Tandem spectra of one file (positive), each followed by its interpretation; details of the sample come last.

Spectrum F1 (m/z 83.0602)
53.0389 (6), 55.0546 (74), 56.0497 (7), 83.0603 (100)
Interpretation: Ion C4H7N2+, likely [M+H]+ of C4H6N2; structure open. It comes off at 152 s.

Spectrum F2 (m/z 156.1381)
55.0546 (6, C4H7+), 57.0702 (19, C4H9+ (loss of C5H9NO)), 72.0808 (100, C4H10N+ (loss of C5H8O)), 86.0964 (4, C5H12N+ (loss of C4H6O)), 110.0713 (30)
Interpretation: Ion C9H18NO+, likely [M+H]+ of C9H17NO; structure open. Estimated probability 0.85. It comes off at 152 s.
Structure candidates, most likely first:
- Imagabalin, CCCC(C)CC(N)CC(=O)O as [M+H-H2O]+ 5%
- 3-methyl-N-(2-methylprop-2-enyl)butanamide, C=C(C)CNC(=O)CC(C)C as [M+H]+ 3%
- 1-pyrrolidin-1-ylpentan-1-one, CCCCC(=O)N1CCCC1 as [M+H]+ 3%
- none of these 89%

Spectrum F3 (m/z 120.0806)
56.0498 (30, C3H6N+ (loss of C5H4)), 57.0337 (2), 60.0446 (4), 74.0600 (47), 84.0443 (2), 91.0542 (4, C7H7+ (loss of CH3N)), 93.0698 (10, C7H9+ (loss of HCN)), 102.0549 (13), 103.0542 (44, C8H7+ (loss of NH3)), 120.0807 (100, C8H10N+ precursor)
Interpretation: Ion formula C8H10N+; adduct and structure open. May be an in-source fragment. Estimated probability 1.00. It comes off at 153 s.

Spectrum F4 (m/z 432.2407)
55.0546 (27, C4H7+), 67.0544 (54, C5H7+), 69.0699 (10, C5H9+), 70.0652 (12, C4H8N+), 71.0856 (14, C5H11+), 72.0808 (8, C4H10N+), 79.0543 (19, C6H7+), 81.0335 (20, C5H5O+), 81.0699 (23, C6H9+), 83.0491 (22, C5H7O+), 83.0855 (21, C6H11+), 86.0964 (21, C5H12N+), 91.0542 (14, C7H7+), 93.0699 (23, C7H9+), 95.0491 (17, C6H7O+), 95.0855 (21, C7H11+), 97.1012 (7, C7H13+), 100.0216 (13, C4H6NS+), 105.0699 (9, C8H9+), 107.0855 (11, C8H11+), 109.1012 (50, C8H13+), 114.1277 (7, C7H16N+), 119.0855 (11, C9H11+), 139.1117 (77, C9H15O+), 146.0271 (16, C5H8NO2S+), 151.1116 (13, C10H15O+), 155.1066 (55, C9H15O2+), 165.1275 (10, C11H17O+), 173.1172 (45, C9H17O3+), 193.1224 (16, C12H17O2+), 211.1329 (47, C12H19O3+), 275.2008 (16, C18H27O2+), 293.2111 (100, C18H29O3+), 311.2214 (34, C18H31O4+), 414.2310 (13, C21H36NO5S+ (loss of H2O)), 432.2418 (24, C21H38NO6S+ precursor)
Interpretation: Ion formula probably C21H38NO6S+. Another ion of the same compound would help confirm this. Estimated probability 0.79. It comes off at 154 s.

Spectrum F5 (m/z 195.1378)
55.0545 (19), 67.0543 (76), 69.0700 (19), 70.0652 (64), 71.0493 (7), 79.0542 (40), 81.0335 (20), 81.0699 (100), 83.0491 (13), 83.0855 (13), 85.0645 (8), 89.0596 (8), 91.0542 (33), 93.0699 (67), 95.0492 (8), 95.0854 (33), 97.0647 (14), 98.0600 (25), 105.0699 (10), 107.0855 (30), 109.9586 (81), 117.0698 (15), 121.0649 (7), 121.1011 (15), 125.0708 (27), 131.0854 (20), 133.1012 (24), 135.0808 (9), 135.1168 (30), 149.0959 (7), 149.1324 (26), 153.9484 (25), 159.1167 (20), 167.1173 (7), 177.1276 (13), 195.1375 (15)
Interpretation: Mass differences fit H2O to 177.1276, 2 H2O to 159.1167, CH2O2 to 149.1324, C2H4O2 to 135.1168. Low-mass fragments fit 149.1324 C11H17+, 149.0959 C10H13O+, 135.1168 C10H15+, 135.0808 C9H11O+, 133.1012 C10H13+, 125.0708 C6H9N2O+, 121.1011 C9H13+, 121.0649 C8H9O+, 107.0855 C8H11+, 105.0699 C8H9+, 97.0647 C6H9O+, 95.0854 C7H11+, 95.0492 C6H7O+, 93.0699 C7H9+, 91.0542 C7H7+, 89.0596 C4H9O2+, 85.0645 C5H9O+, 83.0855 C6H11+, 83.0491 C5H7O+, 81.0699 C6H9+, 81.0335 C5H5O+, 79.0542 C6H7+, 71.0493 C4H7O+, 69.0700 C5H9+, 67.0543 C5H7+, 55.0545 C4H7+. No formula scored well. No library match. It comes off at 154 s.

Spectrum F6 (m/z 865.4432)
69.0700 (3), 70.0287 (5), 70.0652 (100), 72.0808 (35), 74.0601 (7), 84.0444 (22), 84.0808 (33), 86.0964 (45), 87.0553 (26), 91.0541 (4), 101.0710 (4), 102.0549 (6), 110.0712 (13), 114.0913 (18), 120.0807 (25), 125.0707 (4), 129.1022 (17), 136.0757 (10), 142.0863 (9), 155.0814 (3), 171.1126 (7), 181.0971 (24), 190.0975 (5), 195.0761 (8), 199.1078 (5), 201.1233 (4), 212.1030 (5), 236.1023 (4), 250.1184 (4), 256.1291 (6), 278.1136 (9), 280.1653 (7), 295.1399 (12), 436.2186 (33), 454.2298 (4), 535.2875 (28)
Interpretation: Low-mass fragments fit 171.1126 C8H15N2O2+, 142.0863 C7H12NO2+, 136.0757 C8H10NO+, 129.1022 C6H13N2O+, 120.0807 C8H10N+, 114.0913 C6H12NO+, 110.0712 C5H8N3+, 102.0549 C4H8NO2+, 87.0553 C3H7N2O+, 86.0964 C5H12N+, 84.0808 C5H10N+, 84.0444 C4H6NO+, 74.0601 C3H8NO+, 72.0808 C4H10N+, 70.0652 C4H8N+, 70.0287 C3H4NO+. No formula scored well. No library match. It comes off at 154 s.

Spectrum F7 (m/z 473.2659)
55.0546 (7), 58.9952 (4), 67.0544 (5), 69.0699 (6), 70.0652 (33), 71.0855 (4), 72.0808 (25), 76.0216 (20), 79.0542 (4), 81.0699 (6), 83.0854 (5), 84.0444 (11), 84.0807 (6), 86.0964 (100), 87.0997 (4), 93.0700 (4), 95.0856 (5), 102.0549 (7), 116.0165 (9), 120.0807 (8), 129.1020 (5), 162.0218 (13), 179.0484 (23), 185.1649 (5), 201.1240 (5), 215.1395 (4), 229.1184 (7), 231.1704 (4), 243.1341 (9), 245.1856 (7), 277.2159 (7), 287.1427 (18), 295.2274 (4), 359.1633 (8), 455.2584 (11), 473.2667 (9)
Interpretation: Low-mass fragments fit 120.0807 C8H10N+, 102.0549 C4H8NO2+, 86.0964 C5H12N+, 84.0807 C5H10N+, 84.0444 C4H6NO+, 83.0854 C6H11+, 81.0699 C6H9+, 72.0808 C4H10N+, 70.0652 C4H8N+, 69.0699 C5H9+, 55.0546 C4H7+. Ranked ion formulas (unconfirmed): C23H41N2O6S+ (score 0.28, explains 100%). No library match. It comes off at 155 s.

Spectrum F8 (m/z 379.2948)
55.0182 (8, C3H3O+), 55.0546 (10, C4H7+), 67.0543 (23, C5H7+), 69.0700 (10, C5H9+), 70.0653 (12, C4H8N+), 72.0808 (52, C4H10N+), 75.0263 (33), 76.0215 (6), 79.0543 (8, C6H7+), 81.0699 (27, C6H9+), 86.0965 (13, C5H12N+), 91.0543 (10, C7H7+), 93.0699 (7, C7H9+), 95.0856 (8, C7H11+), 105.0699 (6, C8H9+), 109.0649 (8, C7H9O+), 115.0578 (15), 117.0698 (6, C9H9+), 119.0856 (5, C9H11+), 120.0809 (8, C8H10N+), 125.0960 (5, C8H13O+), 129.0696 (7, C10H9+), 131.0854 (5, C10H11+), 135.0804 (5, C9H11O+), 147.0803 (13, C10H11O+), 151.0751 (5, C9H11O2+), 163.0754 (7, C10H11O2+), 175.0752 (7, C11H11O2+), 245.1897 (7, C17H25O+), 248.1139 (6), 250.1295 (11), 273.1846 (6), 290.2109 (6, C18H28NO2+ (loss of C4H11NO)), 344.2581 (16, C22H34NO2+ (loss of H2O + NH3)), 361.2847 (100, C22H37N2O2+ (loss of H2O)), 379.2950 (45, C22H39N2O3+ precursor)
Interpretation: Ion C22H39N2O3+, likely [M+H]+ of C22H38N2O3; structure open. Estimated probability 0.71. It comes off at 156 s.

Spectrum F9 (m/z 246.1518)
55.0182 (3, C3H3O+), 55.0546 (15, C4H7+), 57.0702 (5, C4H9+), 58.9953 (31, C2H3S+), 61.0108 (2), 67.0544 (16, C5H7+), 69.0700 (21, C5H9+), 70.0652 (4, C4H8N+), 72.0808 (6, C4H10N+), 73.0106 (2), 74.0059 (2), 76.0216 (13, C2H6NS+), 79.0544 (3, C6H7+), 81.0699 (29, C6H9+), 83.0855 (11, C6H11+), 84.0807 (2, C5H10N+), 85.0106 (2), 86.0965 (7, C5H12N+), 86.9899 (11, C3H3OS+), 87.0263 (23, C4H7S+), 87.0997 (3), 88.0214 (3, C3H6NS+), 88.0394 (3, C3H6NO2+), 93.0698 (2), 95.0855 (2), 97.1010 (2), 99.0264 (3, C5H7S+), 101.0420 (8, C5H9S+), 105.0005 (5, C3H5O2S+), 116.0529 (6, C5H10NS+), 123.1168 (5, C9H15+), 142.1591 (38, C9H20N+), 157.1049 (3, C9H17S+ (loss of C3H7NO2)), 200.1467 (19, C11H22NS+ (loss of CH2O2)), 229.1256 (51, C12H21O2S+ (loss of NH3)), 246.1522 (100, C12H24NO2S+ precursor)
Interpretation: [M+H]+ of C12H23NO2S; best candidate, uncertain: 2-octyl-1,3-thiazolidine-4-carboxylic acid, CCCCCCCCC1NC(C(=O)O)CS1. Likely class: Carboxylic acids and derivatives. Estimated probability 0.70. It comes off at 158 s.
Structure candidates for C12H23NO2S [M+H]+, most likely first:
- 2-octyl-1,3-thiazolidine-4-carboxylic acid, CCCCCCCCC1NC(C(=O)O)CS1 70%
- none of these 30%

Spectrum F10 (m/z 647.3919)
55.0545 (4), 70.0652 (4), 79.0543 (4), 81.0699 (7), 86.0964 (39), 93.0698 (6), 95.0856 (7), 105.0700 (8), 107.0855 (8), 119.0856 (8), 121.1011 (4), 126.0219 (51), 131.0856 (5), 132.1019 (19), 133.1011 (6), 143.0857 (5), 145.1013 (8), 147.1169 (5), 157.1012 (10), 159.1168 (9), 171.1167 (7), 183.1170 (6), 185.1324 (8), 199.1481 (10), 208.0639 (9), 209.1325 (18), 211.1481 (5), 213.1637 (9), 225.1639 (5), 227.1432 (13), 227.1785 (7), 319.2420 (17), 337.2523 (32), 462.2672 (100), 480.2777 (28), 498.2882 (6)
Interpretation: Low-mass fragments fit 171.1167 C13H15+, 159.1168 C12H15+, 157.1012 C12H13+, 147.1169 C11H15+, 145.1013 C11H13+, 133.1011 C10H13+, 132.1019 C6H14NO2+, 131.0856 C10H11+, 119.0856 C9H11+, 107.0855 C8H11+, 105.0700 C8H9+, 95.0856 C7H11+, 93.0698 C7H9+, 86.0964 C5H12N+, 81.0699 C6H9+. No formula scored well. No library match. It comes off at 158 s.

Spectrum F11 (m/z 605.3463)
70.0653 (6, C4H8N+), 72.0808 (13, C4H10N+), 81.0699 (8, C6H9+), 90.0550 (5, C3H8NO2+), 90.0914 (50, C4H12NO+), 93.0699 (7, C7H9+), 95.0856 (9, C7H11+), 105.0699 (11, C8H9+), 107.0855 (8, C8H11+), 109.1012 (5, C8H13+), 119.0856 (10, C9H11+), 126.0219 (63, C2H8NO3S+), 131.0855 (7, C10H11+), 133.1012 (9, C10H13+), 143.0856 (7, C11H11+), 145.1012 (9, C11H13+), 147.1168 (7, C11H15+), 157.1012 (12, C12H13+), 159.1169 (12, C12H15+), 161.1329 (5, C12H17+), 171.1169 (7, C13H15+), 183.1167 (8, C14H15+), 185.1325 (9, C14H17+), 199.1483 (13, C15H19+), 208.0638 (9, C7H14NO4S+), 209.1326 (21), 211.1483 (6, C16H19+), 213.1639 (10, C16H21+), 227.1432 (15, C16H19O+), 227.1787 (8, C17H23+), 241.1951 (5, C18H25+), 319.2423 (18), 337.2525 (36, C16H37N2O3S+), 462.2673 (100, C26H40NO4S+), 480.2778 (31, C26H42NO5S+), 498.2892 (10, C26H44NO6S+)
Interpretation: Ion formula probably C29H53N2O9S+. Estimated probability 0.57. It comes off at 158 s.

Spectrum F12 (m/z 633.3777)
55.0546 (7, C4H7+), 70.0652 (23, C4H8N+), 72.0808 (32, C4H10N+), 81.0699 (8, C6H9+), 86.0964 (10, C5H12N+), 93.0699 (6, C7H9+), 95.0856 (7, C7H11+), 105.0700 (10, C8H9+), 107.0856 (7, C8H11+), 109.1012 (5, C8H13+), 116.0706 (20, C5H10NO2+), 118.0862 (19, C5H12NO2+), 119.0856 (8, C9H11+), 126.0219 (54, C2H8NO3S+), 131.0852 (6, C10H11+), 133.1013 (7, C10H13+), 143.0856 (5, C11H11+), 145.1009 (8, C11H13+), 147.1168 (6, C11H15+), 157.1012 (10, C12H13+), 159.1169 (9, C12H15+), 171.1167 (6, C13H15+), 183.1165 (6, C14H15+), 185.1324 (7, C14H17+), 199.1482 (10, C15H19+), 208.0635 (10, C7H14NO4S+), 209.1327 (18), 211.1480 (6, C16H19+), 213.1638 (9, C16H21+), 227.1433 (12, C16H19O+), 227.1785 (6, C17H23+), 319.2419 (16), 337.2522 (31), 462.2670 (100), 480.2776 (28), 498.2881 (7, C26H44NO6S+)
Interpretation: Ion formula probably C31H57N2O9S+. Estimated probability 0.62. It comes off at 159 s.

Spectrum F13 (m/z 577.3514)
60.0811 (5, C3H10N+), 62.0603 (74, C2H8NO+), 70.0652 (5, C4H8N+), 81.0699 (6, C6H9+), 86.0964 (8, C5H12N+), 93.0700 (5, C7H9+), 95.0856 (6, C7H11+), 105.0700 (7, C8H9+), 107.0856 (6, C8H11+), 119.0858 (7, C9H11+), 121.1013 (4), 126.0220 (47, C2H8NO3S+), 131.0856 (4, C10H11+), 133.1012 (6, C10H13+), 145.1012 (7, C11H13+), 147.1169 (4, C11H15+), 157.1010 (9, C12H13+), 159.1168 (8, C12H15+), 171.1170 (7, C13H15+), 183.1166 (7, C14H15+), 184.0729 (4), 185.1322 (7, C14H17+), 199.1485 (9, C15H19+), 208.0640 (11, C7H14NO4S+), 209.1324 (16), 211.1478 (3), 213.1640 (8, C16H21+), 227.1431 (13, C16H19O+), 227.1786 (6, C17H23+), 319.2417 (13, C16H35N2O2S+), 337.2523 (29, C16H37N2O3S+), 462.2674 (100, C26H40NO4S+), 463.2713 (6), 480.2776 (33, C26H42NO5S+ (loss of C2H11NO3)), 498.2895 (11, C26H44NO6S+ (loss of C2H9NO2)), 577.3511 (5, C28H53N2O8S+ precursor)
Interpretation: Ion formula probably C28H53N2O8S+. Estimated probability 0.69. It comes off at 159 s.
Structure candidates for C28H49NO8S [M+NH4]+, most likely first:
- CC(CCC(=O)NCCS(=O)(=O)O)C1CCC2C3C(O)CC4CC(OCCO)CCC4(C)C3CC(O)C12C (in silico) 12%
- none of these 88%

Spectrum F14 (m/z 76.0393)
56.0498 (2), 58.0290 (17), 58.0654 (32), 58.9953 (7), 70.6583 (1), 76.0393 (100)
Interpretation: Ion C2H6NO2+, likely [M+H]+ of C2H5NO2; structure open. It comes off at 160 s.

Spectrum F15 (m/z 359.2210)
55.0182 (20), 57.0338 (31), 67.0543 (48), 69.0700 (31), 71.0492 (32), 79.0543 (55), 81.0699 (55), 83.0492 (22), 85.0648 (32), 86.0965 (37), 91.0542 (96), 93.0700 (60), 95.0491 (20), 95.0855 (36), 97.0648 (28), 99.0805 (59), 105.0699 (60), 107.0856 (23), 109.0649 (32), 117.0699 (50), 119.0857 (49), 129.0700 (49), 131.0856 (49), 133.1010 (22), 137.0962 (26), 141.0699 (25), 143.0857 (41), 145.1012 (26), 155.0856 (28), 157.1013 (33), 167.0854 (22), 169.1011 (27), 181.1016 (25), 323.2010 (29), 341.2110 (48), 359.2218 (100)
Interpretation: Mass differences fit H2O to 341.2110, 2 H2O to 323.2010. Low-mass fragments fit 169.1011 C13H13+, 157.1013 C12H13+, 155.0856 C12H11+, 145.1012 C11H13+, 143.0857 C11H11+, 141.0699 C11H9+, 137.0962 C9H13O+, 133.1010 C10H13+, 131.0856 C10H11+, 129.0700 C10H9+, 119.0857 C9H11+, 117.0699 C9H9+, 109.0649 C7H9O+, 107.0856 C8H11+, 105.0699 C8H9+, 99.0805 C6H11O+, 97.0648 C6H9O+, 95.0855 C7H11+, 95.0491 C6H7O+, 93.0700 C7H9+, 91.0542 C7H7+, 86.0965 C5H12N+, 85.0648 C5H9O+, 83.0492 C5H7O+, 81.0699 C6H9+, 79.0543 C6H7+, 71.0492 C4H7O+, 69.0700 C5H9+, 67.0543 C5H7+, 57.0338 C3H5O+, 55.0182 C3H3O+. No formula scored well. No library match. It comes off at 160 s.

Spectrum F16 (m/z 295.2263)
55.0173 (35, C3H3O+), 55.0203 (9), 55.0537 (25, C4H7+), 67.0534 (32, C5H7+), 69.0690 (15, C5H9+), 71.0846 (16, C5H11+), 79.0532 (21), 81.0688 (35), 83.0480 (9), 83.0844 (19), 85.1000 (9), 91.0531 (20), 93.0687 (23), 95.0480 (9), 95.0843 (24), 97.0636 (13), 99.0792 (8), 105.0687 (16), 107.0856 (13, C8H11+), 109.1012 (12, C8H13+), 111.0805 (38, C7H11O+), 113.0961 (9, C7H13O+), 119.0856 (12, C9H11+), 121.1012 (12, C9H13+), 133.1013 (17, C10H13+), 135.1169 (8, C10H15+), 147.1168 (13, C11H15+), 149.1325 (9, C11H17+), 151.1118 (16, C10H15O+), 161.1325 (9, C12H17+), 165.1275 (19, C11H17O+), 179.1429 (9, C12H19O+), 249.0150 (8), 259.2058 (11, C18H27O+ (loss of 2 H2O)), 277.2162 (100, C18H29O2+ (loss of H2O)), 295.2272 (50, C18H31O3+ precursor)
Interpretation: Ion formula C18H31O3+; adduct and structure open. This scan alone may not settle the call. Estimated probability 0.98. It comes off at 160 s.

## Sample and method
Sample origin: Mus musculus
Mass spectrometer: Q Exactive
Run details: treatment: Trypanosoma cruzi infection; method: C8 reverse phase, positive mode, Q Exactive ddMS2; material: small intestine tissue; distance from anus: 50 cm; time: 12 days post infection; setting: duodenum; health: Chagas disease
Data set: Mice GIMap Small-Intestine Positive
